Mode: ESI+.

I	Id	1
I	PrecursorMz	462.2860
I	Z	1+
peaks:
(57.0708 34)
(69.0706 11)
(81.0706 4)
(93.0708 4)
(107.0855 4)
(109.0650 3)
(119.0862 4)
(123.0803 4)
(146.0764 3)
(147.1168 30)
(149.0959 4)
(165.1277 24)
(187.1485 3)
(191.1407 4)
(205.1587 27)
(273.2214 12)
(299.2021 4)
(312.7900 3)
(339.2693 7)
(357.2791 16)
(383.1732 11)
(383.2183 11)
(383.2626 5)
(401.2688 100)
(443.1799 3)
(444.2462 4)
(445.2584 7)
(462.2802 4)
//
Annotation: Assigned ions: 401.2688 C25H37O4+, 205.1587 C14H21O+, 147.1168 C11H15+, 57.0708 C4H9+. Ion formula probably C26H40NO6+. Estimated probability 0.61. RT 4.9 min.

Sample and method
Organism or sample type: Mallotus paniculatus
Acquired on: Q Exactive
Study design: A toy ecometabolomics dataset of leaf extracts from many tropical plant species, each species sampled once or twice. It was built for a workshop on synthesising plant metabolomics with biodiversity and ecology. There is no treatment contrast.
Extract: ethyl acetate (100%)
Method: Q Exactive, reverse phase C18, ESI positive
Material: leaves
Project: sdiv ecometabolomics toydataset
Tags: ecometabolomics
